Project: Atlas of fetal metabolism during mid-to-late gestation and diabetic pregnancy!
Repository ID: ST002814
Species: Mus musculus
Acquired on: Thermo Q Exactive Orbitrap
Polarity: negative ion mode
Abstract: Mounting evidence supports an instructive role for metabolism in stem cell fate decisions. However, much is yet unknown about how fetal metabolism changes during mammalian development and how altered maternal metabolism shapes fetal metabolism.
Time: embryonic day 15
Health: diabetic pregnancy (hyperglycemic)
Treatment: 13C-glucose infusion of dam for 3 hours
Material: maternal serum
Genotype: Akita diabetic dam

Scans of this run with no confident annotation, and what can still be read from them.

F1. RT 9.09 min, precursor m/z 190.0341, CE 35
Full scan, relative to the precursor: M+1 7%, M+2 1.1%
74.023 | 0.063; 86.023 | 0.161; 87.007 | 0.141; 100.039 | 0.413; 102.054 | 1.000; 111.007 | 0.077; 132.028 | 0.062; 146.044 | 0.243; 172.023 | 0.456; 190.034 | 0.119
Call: Precursor loses H2O to 172.023, CO2 to 146.044. Ion formula probably C6H8NO6-. The call may need more than this one scan.

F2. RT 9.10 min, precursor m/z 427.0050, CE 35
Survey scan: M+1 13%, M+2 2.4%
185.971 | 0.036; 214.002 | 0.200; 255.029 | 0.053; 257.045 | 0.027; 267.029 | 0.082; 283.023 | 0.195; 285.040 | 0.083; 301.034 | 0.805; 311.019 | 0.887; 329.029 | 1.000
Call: Precursor loses H3PO4 to 329.029. Formula candidates: C10H13N4O11P2- (96% of fragment height). Top candidate: [M-H]- of C10H14N4O11P2.

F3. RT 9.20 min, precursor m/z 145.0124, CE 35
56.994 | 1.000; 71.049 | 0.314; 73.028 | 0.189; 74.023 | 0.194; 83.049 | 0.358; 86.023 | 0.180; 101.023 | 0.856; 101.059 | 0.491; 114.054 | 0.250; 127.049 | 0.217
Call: Precursor loses CO2 to 101.023. Composition C5H5O5-; not identified further. A better scan would help confirm this. Some main peaks are unassigned, so the spectrum may be mixed. The spectrum may be mixed.

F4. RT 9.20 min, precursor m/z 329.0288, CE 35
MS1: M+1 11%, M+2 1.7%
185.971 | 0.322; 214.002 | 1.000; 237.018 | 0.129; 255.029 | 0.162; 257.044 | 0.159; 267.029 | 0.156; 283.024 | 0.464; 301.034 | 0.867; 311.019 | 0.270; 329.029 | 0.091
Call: Precursor loses H2O to 311.019, CO to 301.034, CH2O2 to 283.024, C2H2O3 to 255.029. Ion formula probably C10H10N4O7P-. Another ion of the same compound would help confirm this. Estimated probability 0.84.

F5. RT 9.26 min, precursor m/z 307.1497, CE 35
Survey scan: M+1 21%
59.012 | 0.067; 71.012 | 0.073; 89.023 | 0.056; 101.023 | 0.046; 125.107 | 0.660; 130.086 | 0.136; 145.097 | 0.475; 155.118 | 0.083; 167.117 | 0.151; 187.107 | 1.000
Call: Precursor loses C6H10O5 to 145.097. Likely formula C12H24N2O7 ([M-H]-, ion C12H23N2O7-).

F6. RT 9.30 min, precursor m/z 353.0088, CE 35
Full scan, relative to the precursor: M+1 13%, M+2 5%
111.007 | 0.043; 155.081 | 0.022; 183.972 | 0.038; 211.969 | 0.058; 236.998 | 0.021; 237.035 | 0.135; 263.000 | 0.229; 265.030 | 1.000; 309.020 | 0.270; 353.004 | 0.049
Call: Precursor loses CO2 to 309.020. Formula candidates: C13H11N2O6P2- (90% of fragment height).

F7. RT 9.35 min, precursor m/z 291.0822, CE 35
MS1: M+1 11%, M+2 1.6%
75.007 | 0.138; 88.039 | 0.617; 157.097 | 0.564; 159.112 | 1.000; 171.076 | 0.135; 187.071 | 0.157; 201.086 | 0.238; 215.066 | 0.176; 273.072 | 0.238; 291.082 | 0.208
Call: Precursor loses H2O to 273.072. Composition C10H15N2O8-; not identified further.

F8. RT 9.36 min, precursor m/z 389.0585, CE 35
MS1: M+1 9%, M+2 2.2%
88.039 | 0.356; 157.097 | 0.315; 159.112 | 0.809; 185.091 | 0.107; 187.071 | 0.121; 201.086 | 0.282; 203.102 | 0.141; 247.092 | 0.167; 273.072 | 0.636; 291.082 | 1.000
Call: Precursor loses H3PO4 to 291.082. Ion formula probably C10H18N2O12P-.

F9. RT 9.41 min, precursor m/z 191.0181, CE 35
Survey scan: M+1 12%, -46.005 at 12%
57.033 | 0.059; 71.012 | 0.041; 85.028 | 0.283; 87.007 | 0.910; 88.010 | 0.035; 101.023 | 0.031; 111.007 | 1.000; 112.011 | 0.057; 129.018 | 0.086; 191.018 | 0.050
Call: Composition C6H7O7-; not identified further. A better scan would help confirm this. Some main peaks are unassigned, so the spectrum may be mixed.

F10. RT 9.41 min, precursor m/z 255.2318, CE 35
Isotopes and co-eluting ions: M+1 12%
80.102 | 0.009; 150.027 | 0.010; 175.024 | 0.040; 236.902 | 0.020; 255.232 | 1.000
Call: Composition C16H31O2-; not identified further.

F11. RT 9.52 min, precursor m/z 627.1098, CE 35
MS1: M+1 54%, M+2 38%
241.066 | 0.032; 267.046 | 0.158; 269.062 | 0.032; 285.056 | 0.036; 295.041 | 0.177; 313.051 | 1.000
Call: The ion at 313.051 would be the monomer if this is a proton-bound dimer. Formula candidates: C26H28O16P- (96% of fragment height); C27H28ClO15- (96% of fragment height). Top candidate: [M-H]- of C26H29O16P.

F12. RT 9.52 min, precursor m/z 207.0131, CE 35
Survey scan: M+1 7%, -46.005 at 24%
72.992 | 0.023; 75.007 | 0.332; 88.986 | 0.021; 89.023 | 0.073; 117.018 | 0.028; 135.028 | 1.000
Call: Ion formula probably C6H7O8-. A better scan would help confirm this. Some main peaks are unassigned, so the spectrum may be mixed.

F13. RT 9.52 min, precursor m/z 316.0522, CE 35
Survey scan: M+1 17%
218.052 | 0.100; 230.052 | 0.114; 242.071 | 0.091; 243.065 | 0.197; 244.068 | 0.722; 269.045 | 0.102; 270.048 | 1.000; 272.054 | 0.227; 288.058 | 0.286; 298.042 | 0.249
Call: Precursor loses H2O to 298.042, CO to 288.058, CH2O2 to 270.048, C3H2O3 to 230.052. Formula candidates: C7H15N3O9P- (79% of fragment height).

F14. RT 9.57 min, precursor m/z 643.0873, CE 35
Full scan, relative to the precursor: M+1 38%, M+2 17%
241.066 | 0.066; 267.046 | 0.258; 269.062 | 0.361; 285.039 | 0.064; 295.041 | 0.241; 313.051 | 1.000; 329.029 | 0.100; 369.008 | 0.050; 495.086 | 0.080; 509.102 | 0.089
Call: Formula candidates: C22H28O20P- (100% of fragment height); C29H24O15P- (100% of fragment height); C24H23N2O19- (100% of fragment height).

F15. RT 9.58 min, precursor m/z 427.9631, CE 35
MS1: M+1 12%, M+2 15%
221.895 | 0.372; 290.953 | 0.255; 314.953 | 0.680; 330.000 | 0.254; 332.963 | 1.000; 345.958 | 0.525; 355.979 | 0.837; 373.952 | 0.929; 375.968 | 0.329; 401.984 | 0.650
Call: Reads as inorganic or metal-containing ion. Estimated probability 0.80.

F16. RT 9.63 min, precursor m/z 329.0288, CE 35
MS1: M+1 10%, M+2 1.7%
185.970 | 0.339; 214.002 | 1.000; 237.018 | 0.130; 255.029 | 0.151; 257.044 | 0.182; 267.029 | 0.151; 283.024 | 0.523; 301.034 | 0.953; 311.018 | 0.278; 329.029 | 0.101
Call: Precursor loses H2O to 311.018, CO to 301.034, CH2O2 to 283.024, C2H2O3 to 255.029. Ion formula probably C16H9O8-. The call may need more than this one scan. Estimated probability 0.68.

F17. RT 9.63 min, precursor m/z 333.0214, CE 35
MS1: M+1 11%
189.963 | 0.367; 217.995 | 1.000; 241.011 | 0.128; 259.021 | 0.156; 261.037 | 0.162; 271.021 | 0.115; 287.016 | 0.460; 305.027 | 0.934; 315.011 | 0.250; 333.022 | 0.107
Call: Precursor loses H2O to 315.011, CO to 305.027, CH2O2 to 287.016, C2H2O3 to 259.021. Formula candidates: C8H11F2N2O8S- (94% of fragment height); C11H13N2O6S2- (100% of fragment height).

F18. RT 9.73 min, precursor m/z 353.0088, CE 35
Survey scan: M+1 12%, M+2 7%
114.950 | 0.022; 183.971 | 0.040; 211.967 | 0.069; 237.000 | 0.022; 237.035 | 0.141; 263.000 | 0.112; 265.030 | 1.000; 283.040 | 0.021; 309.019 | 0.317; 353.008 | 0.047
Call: Precursor loses CO2 to 309.019. Formula candidates: C13H11N2O6P2- (94% of fragment height).

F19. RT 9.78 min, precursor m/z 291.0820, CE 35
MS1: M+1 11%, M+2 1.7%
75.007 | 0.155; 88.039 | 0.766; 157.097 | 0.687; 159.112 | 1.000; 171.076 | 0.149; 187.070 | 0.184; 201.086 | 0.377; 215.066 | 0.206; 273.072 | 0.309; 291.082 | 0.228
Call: Precursor loses H2O to 273.072. Composition C10H15N2O8-; not identified further.

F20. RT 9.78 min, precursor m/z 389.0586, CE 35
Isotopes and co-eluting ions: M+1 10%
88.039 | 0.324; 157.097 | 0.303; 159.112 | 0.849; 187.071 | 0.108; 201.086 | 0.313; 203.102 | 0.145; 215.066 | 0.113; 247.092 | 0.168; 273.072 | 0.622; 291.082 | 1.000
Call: Precursor loses H3PO4 to 291.082. Fragment formulas: 291.082 C10H15N2O8-, 247.092 C9H15N2O6-, 215.066 C8H11N2O5-, 203.102 C8H15N2O4-, 201.086 C8H13N2O4-. Ion formula probably C10H18N2O12P-.

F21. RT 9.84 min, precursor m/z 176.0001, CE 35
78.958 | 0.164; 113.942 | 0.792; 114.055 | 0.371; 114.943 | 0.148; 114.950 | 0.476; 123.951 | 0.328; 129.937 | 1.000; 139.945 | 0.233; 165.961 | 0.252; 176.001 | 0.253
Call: Reads as inorganic or metal-containing ion. Estimated probability 0.80.

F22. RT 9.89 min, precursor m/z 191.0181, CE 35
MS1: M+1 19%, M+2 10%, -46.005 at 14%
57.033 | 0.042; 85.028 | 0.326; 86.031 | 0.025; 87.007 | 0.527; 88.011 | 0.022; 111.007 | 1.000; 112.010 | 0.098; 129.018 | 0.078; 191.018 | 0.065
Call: Composition C6H7O7-; not identified further. A better scan would help confirm this. Some main peaks are unassigned, so the spectrum may be mixed.

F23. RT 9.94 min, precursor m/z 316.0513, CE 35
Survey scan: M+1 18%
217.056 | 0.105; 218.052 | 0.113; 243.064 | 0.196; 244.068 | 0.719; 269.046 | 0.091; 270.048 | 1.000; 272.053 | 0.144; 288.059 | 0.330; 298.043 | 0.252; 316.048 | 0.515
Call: Precursor loses H2O to 298.043, CO to 288.059, CH2O2 to 270.048.

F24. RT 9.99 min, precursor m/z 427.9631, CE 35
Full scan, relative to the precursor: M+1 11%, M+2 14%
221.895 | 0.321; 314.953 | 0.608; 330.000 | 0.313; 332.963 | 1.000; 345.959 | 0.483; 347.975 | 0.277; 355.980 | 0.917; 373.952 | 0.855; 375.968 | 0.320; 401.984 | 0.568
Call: Reads as inorganic or metal-containing ion. Estimated probability 0.80.

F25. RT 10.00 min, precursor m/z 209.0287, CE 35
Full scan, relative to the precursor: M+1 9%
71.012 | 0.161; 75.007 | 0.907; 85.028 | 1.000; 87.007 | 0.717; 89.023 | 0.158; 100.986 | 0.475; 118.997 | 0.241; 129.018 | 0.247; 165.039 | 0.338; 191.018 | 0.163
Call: Precursor loses H2O to 191.018, CO2 to 165.039. Likely formula C6H10O8 ([M-H]-, ion C6H9O8-). Some main peaks are unassigned, so the spectrum may be mixed.

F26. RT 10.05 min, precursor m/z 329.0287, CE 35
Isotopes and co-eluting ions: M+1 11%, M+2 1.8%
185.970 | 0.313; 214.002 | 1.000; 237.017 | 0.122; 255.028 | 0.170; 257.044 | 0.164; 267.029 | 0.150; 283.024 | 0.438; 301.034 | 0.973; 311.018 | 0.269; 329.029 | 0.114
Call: Precursor loses H2O to 311.018, CO to 301.034, CH2O2 to 283.024, C2H2O3 to 255.028. Ion formula probably C16H9O8-. The call may need more than this one scan. Estimated probability 0.60.

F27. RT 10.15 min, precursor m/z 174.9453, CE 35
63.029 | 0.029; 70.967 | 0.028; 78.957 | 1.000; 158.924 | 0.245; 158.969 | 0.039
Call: Reads as inorganic or metal-containing ion. Estimated probability 0.65.

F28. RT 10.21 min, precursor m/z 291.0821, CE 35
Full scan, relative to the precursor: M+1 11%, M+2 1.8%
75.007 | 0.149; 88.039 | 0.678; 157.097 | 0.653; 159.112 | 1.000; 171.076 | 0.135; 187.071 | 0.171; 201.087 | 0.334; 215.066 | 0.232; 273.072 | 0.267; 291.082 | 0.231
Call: Precursor loses H2O to 273.072. [M-H]- of C10H16N2O8: EDTA, O=C(O)CN(CCN(CC(=O)O)CC(=O)O)CC(=O)O.

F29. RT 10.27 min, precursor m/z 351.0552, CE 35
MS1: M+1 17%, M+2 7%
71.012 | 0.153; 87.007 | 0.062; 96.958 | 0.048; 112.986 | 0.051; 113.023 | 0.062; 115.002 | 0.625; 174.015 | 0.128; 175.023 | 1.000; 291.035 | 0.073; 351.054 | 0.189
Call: Precursor loses C6H8O6 to 175.023. Composition C12H15O12-; not identified further.

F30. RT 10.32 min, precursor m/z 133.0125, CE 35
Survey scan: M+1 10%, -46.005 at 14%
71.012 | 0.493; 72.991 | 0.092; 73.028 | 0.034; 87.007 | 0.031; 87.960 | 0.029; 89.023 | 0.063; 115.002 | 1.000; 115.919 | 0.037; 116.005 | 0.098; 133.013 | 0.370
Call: Precursor loses H2O to 115.002. Composition C4H5O5-; not identified further. A better scan would help confirm this.
